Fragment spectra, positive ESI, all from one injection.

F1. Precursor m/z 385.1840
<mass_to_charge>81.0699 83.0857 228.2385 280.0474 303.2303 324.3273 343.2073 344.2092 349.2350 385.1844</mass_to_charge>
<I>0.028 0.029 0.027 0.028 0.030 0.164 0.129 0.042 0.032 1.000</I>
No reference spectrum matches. No formula scored well. Small ions: 83.0857 C6H11+, 81.0699 C6H9+. It comes off at 399 s.

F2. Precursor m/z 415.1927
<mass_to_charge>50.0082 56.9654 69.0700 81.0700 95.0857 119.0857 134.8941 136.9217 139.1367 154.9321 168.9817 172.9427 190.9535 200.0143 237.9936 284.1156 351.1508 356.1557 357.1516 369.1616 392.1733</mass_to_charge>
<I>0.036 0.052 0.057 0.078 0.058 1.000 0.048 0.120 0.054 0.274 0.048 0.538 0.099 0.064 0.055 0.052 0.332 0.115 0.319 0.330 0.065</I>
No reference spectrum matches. No formula scored well. Small ions: 119.0857 C9H11+, 95.0857 C7H11+, 81.0700 C6H9+, 69.0700 C5H9+. It comes off at 396 s.

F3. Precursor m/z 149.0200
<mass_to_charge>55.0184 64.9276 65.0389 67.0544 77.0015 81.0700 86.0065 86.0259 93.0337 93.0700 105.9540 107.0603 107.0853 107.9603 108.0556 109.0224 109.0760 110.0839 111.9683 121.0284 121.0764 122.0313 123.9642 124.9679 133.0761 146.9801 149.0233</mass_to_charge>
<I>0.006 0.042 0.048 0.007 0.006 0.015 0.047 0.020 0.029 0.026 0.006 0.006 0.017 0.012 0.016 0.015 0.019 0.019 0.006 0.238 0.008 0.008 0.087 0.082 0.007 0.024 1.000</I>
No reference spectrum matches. No formula scored well. Small ions: 93.0337 C6H5O+, 65.0389 C5H5+. It comes off at 404 s.

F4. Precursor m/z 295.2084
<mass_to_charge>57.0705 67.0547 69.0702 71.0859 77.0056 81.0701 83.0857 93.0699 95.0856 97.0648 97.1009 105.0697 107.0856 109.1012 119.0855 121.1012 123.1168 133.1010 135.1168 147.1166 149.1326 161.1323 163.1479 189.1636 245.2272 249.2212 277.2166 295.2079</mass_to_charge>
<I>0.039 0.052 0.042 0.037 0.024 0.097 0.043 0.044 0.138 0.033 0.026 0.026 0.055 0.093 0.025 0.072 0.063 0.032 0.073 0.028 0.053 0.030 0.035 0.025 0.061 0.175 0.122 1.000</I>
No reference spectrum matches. No formula scored well. Small ions: 149.1326 C11H17+, 135.1168 C10H15+, 123.1168 C9H15+, 121.1012 C9H13+, 109.1012 C8H13+, 107.0856 C8H11+, 95.0856 C7H11+, 81.0701 C6H9+. It comes off at 381 s.

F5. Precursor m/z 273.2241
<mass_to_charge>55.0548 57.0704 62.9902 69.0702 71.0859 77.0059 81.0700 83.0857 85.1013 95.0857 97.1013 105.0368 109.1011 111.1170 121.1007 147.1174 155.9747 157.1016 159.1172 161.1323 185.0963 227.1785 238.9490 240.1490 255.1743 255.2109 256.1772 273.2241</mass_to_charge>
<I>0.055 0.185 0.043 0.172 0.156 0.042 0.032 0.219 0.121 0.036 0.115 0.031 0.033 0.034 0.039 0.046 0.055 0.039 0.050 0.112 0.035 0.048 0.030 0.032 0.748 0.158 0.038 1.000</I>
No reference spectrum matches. No formula scored well. Small ions: 97.1013 C7H13+, 85.1013 C6H13+, 83.0857 C6H11+, 71.0859 C5H11+, 69.0702 C5H9+, 57.0704 C4H9+, 55.0548 C4H7+. It comes off at 405 s.

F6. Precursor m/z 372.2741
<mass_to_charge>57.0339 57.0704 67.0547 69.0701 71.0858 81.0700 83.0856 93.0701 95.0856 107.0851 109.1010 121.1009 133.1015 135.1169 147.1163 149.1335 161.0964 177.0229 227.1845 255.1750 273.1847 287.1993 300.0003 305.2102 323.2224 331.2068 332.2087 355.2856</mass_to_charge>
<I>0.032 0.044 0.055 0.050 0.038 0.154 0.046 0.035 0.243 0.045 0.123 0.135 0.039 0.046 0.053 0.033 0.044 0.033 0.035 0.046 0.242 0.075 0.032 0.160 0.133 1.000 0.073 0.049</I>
C20H38NO5+; most likely C20H34O5 as [M+NH4]+. No structure assigned. This scan alone may not settle the call. (p = 0.90). It comes off at 413 s.

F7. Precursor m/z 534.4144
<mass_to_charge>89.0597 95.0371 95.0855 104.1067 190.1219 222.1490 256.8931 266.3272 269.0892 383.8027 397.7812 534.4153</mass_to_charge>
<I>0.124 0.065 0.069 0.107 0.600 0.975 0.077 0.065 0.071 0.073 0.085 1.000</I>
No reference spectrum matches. No formula scored well. Small ions: 104.1067 C5H14NO+, 95.0855 C7H11+, 89.0597 C4H9O2+. It comes off at 393 s.

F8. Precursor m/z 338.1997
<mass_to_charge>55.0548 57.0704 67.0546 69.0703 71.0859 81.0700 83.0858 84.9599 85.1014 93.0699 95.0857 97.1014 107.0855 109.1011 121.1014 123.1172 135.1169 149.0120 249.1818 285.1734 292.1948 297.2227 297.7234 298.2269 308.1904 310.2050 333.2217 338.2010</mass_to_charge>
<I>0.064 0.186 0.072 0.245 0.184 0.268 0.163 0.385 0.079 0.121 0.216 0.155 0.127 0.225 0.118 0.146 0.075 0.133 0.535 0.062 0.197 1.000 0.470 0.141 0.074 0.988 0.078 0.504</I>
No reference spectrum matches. No formula scored well. Losses from the precursor: CO to 310.2050, CH2O2 to 292.1948. Small ions: 109.1011 C8H13+, 97.1014 C7H13+, 95.0857 C7H11+, 83.0858 C6H11+, 81.0700 C6H9+, 71.0859 C5H11+, 69.0703 C5H9+, 57.0704 C4H9+. It comes off at 424 s.

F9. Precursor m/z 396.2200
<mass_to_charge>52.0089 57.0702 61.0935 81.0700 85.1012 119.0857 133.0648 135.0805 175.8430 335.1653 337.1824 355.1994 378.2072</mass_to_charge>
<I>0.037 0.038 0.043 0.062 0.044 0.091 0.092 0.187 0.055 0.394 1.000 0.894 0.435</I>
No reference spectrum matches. No formula scored well. Small ions: 135.0805 C9H11O+, 119.0857 C9H11+, 81.0700 C6H9+. It comes off at 412 s.

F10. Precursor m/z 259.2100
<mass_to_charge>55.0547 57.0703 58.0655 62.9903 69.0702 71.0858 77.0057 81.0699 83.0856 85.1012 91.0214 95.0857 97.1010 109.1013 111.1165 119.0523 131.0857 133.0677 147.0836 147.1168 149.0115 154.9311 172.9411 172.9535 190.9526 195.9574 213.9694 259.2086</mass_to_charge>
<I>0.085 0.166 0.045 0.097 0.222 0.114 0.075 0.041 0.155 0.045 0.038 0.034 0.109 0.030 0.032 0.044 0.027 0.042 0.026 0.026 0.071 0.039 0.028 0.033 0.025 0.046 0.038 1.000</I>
Tentative composition C15H31OS+. (p = 0.59). It comes off at 385 s.

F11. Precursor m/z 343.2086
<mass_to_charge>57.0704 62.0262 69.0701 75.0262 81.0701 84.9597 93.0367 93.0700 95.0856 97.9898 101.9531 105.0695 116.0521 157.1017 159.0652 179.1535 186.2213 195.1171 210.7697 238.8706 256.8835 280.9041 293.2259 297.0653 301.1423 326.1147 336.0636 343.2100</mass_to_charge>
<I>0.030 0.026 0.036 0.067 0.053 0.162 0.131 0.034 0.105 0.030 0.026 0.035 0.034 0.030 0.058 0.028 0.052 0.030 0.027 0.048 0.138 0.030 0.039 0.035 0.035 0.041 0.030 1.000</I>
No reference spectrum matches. No formula scored well. Small ions: 157.1017 C12H13+, 105.0695 C8H9+, 95.0856 C7H11+, 93.0700 C7H9+, 81.0701 C6H9+, 69.0701 C5H9+, 57.0704 C4H9+. It comes off at 411 s.

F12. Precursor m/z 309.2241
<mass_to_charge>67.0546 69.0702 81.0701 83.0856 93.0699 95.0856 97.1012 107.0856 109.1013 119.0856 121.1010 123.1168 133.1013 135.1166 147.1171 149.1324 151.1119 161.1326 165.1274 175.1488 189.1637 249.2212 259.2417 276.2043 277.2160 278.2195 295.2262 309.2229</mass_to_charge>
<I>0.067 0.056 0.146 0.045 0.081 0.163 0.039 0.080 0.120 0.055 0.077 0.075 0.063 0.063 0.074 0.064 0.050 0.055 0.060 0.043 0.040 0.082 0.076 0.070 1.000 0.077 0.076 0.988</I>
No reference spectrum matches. No formula scored well. Small ions: 147.1171 C11H15+, 123.1168 C9H15+, 121.1010 C9H13+, 109.1013 C8H13+, 107.0856 C8H11+, 95.0856 C7H11+, 93.0699 C7H9+, 81.0701 C6H9+. It comes off at 419 s.

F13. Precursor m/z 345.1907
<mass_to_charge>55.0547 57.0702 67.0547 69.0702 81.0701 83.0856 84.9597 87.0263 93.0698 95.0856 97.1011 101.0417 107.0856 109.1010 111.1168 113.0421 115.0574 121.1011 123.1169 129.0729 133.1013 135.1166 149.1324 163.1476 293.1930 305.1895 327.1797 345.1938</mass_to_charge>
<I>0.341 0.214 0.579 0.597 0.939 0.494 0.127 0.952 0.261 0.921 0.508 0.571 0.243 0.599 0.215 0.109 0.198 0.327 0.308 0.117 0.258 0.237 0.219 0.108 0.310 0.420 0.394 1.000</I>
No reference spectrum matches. No formula scored well. Losses from the precursor: H2O to 327.1797. Small ions: 109.1010 C8H13+, 97.1011 C7H13+, 95.0856 C7H11+, 83.0856 C6H11+, 81.0701 C6H9+, 69.0702 C5H9+, 67.0547 C5H7+, 55.0547 C4H7+. It comes off at 395 s.

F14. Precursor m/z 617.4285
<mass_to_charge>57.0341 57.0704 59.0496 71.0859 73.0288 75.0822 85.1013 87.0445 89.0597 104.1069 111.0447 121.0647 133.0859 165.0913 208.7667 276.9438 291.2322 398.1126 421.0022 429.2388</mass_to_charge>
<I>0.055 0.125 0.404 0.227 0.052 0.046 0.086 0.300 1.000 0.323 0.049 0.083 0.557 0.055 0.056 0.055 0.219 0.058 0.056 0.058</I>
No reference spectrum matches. No formula scored well. Small ions: 133.0859 C6H13O3+, 104.1069 C5H14NO+, 89.0597 C4H9O2+, 87.0445 C4H7O2+, 85.1013 C6H13+, 71.0859 C5H11+, 59.0496 C3H7O+, 57.0704 C4H9+. Possible markers: 133.0859 (polyethylene glycol unit), 104.1069 (choline), 89.0597 (polyethylene glycol unit). It comes off at 415 s.

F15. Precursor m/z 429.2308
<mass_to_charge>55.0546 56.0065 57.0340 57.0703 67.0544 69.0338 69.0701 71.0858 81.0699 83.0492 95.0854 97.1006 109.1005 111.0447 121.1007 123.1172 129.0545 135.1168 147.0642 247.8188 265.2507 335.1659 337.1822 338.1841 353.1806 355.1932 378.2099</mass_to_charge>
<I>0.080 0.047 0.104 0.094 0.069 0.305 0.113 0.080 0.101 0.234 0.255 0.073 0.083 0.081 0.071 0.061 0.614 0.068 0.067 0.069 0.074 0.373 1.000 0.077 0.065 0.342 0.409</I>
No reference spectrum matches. No formula scored well. Small ions: 129.0545 C6H9O3+, 95.0854 C7H11+, 83.0492 C5H7O+, 81.0699 C6H9+, 69.0701 C5H9+, 69.0338 C4H5O+, 57.0703 C4H9+, 57.0340 C3H5O+. It comes off at 388 s.

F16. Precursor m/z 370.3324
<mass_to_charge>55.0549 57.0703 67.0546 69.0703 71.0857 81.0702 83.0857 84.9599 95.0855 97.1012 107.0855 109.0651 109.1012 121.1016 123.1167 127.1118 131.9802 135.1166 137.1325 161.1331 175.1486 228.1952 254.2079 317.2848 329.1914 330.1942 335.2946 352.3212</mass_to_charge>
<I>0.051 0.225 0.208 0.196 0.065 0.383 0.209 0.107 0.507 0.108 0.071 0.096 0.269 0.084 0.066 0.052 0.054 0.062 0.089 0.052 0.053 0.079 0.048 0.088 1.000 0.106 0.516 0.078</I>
Tentative composition C22H44NO3+. (p = 0.54). It comes off at 394 s.

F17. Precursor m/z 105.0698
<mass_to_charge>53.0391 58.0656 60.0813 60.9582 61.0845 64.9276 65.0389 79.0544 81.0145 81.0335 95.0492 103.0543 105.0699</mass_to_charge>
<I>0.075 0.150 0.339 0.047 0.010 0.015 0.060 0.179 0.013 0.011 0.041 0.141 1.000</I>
Composition C8H9+; not identified further. It comes off at 397 s.

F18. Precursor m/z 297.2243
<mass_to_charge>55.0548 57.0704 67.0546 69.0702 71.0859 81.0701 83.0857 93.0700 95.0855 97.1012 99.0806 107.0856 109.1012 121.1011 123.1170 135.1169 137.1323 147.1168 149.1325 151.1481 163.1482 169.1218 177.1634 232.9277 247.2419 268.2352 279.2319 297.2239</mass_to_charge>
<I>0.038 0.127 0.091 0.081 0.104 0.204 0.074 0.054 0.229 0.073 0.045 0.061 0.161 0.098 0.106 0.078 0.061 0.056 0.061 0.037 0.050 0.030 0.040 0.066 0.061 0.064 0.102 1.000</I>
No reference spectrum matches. Ranked ion formulas (unconfirmed): C18H33OS+, score 0.15. Small ions: 123.1170 C9H15+, 121.1011 C9H13+, 109.1012 C8H13+, 95.0855 C7H11+, 81.0701 C6H9+, 71.0859 C5H11+, 67.0546 C5H7+, 57.0704 C4H9+. It comes off at 411 s.

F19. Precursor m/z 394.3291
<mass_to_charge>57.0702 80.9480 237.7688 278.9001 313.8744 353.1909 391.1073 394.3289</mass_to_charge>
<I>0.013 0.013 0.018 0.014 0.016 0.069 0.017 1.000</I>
Composition C22H45NNaO3+; not identified further. Another ion of the same compound would help confirm this. It comes off at 388 s.

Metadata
Species: Mus musculus
Acquired on: Q Exactive
Material: serum
Health: healthy
Strain: C57BL/6N
Treatment: control (no sleep deprivation)
Method: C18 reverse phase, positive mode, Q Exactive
Extract: methanol-water (4:1)
Study: ONR Primary - plasma
